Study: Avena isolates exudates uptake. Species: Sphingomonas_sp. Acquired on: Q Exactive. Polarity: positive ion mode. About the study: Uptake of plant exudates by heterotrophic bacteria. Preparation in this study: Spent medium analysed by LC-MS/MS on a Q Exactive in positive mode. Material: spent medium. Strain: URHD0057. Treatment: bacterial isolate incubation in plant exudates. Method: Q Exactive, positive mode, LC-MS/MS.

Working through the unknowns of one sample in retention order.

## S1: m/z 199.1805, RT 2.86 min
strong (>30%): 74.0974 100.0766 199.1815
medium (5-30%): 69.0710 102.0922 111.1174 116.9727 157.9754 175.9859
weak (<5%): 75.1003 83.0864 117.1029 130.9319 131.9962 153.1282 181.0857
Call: Fragments with one fitting formula: 111.1174 C8H15+, 102.0922 C5H12NO+, 100.0766 C5H10NO+, 74.0974 C4H12N+. No formula scored well. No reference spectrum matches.

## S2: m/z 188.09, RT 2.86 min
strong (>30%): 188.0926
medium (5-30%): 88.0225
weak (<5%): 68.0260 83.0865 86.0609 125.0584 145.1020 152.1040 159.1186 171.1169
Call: No formula scored well. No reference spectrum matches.

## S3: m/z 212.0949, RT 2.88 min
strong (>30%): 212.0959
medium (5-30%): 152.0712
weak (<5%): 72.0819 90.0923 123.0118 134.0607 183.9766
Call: Fragments with one fitting formula: 90.0923 C4H12NO+. No formula scored well. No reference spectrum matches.

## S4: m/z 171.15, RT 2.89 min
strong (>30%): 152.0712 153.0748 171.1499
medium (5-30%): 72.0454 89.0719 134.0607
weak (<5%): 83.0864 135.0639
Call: Fragments with one fitting formula: 89.0719 C3H9N2O+. No formula scored well. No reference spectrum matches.

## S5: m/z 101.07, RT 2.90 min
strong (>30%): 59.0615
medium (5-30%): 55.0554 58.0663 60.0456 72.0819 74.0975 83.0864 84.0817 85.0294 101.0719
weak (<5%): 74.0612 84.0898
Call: No formula scored well. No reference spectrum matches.

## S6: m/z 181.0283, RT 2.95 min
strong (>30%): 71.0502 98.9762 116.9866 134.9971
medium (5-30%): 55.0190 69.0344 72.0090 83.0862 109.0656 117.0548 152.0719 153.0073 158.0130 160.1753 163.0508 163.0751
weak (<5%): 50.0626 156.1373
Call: Likely inorganic or metal-containing ion. (p = 0.80)

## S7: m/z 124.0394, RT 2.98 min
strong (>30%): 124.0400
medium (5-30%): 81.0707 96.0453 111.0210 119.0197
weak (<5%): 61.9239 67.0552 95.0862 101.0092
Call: Fragments with one fitting formula: 96.0453 C5H6NO+. No formula scored well. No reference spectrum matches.

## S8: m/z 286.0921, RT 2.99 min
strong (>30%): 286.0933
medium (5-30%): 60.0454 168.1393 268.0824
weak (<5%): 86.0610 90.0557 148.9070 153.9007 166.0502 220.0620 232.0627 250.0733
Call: Fragments with one fitting formula: 90.0557 C3H8NO2+, 86.0610 C4H8NO+. No formula scored well. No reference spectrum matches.

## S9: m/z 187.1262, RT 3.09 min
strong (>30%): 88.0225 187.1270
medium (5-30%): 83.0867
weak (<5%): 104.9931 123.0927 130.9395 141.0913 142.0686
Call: No formula scored well. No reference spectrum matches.

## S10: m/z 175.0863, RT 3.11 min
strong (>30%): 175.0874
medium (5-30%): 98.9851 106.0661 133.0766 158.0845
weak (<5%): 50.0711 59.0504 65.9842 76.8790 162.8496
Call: Fragments with one fitting formula: 133.0766 C8H9N2+, 106.0661 C7H8N+. No formula scored well. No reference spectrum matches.

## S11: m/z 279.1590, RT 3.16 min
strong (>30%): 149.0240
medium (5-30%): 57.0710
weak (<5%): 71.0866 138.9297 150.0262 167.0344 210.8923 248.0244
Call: No formula scored well. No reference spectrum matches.

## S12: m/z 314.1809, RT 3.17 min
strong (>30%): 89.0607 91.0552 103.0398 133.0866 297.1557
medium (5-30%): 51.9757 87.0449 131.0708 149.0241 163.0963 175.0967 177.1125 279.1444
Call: Reads as magnesium adduct ion (MgC12H26N4O4+). (p = 0.51)

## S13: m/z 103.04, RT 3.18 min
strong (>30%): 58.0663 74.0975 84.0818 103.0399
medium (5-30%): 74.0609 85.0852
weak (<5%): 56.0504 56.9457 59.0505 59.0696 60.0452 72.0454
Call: No formula scored well. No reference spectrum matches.

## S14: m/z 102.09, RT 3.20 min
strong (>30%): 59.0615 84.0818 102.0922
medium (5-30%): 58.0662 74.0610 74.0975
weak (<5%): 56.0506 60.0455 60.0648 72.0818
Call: No formula scored well. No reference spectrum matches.

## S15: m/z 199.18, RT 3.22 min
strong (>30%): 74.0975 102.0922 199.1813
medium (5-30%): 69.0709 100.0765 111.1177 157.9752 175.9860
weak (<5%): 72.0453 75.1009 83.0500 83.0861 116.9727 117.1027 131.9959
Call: Fragments with one fitting formula: 111.1177 C8H15+, 102.0922 C5H12NO+, 100.0765 C5H10NO+. No formula scored well. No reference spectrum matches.

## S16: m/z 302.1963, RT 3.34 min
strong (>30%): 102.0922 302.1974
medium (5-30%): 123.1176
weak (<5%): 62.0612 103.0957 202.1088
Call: Fragments with one fitting formula: 123.1176 C9H15+, 102.0922 C5H12NO+. No formula scored well. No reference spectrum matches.

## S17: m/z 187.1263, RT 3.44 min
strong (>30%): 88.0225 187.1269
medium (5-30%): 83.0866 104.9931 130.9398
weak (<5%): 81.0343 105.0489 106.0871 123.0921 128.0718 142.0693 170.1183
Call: Fragments with one fitting formula: 83.0866 C6H11+. No formula scored well. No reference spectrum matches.

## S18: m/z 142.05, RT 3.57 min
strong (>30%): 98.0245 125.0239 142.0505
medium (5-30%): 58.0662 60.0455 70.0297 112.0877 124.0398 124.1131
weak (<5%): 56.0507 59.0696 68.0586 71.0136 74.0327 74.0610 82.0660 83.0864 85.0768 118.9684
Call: Fragments with one fitting formula: 125.0239 C6H5O3+, 124.0398 C6H6NO2+, 98.0245 C4H4NO2+, 70.0297 C3H4NO+. No formula scored well. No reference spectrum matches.

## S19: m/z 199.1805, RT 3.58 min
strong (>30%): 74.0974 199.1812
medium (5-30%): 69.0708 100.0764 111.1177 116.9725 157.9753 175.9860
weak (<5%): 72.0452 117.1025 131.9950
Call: Fragments with one fitting formula: 111.1177 C8H15+, 100.0764 C5H10NO+, 74.0974 C4H12N+, 69.0708 C5H9+. No formula scored well. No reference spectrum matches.
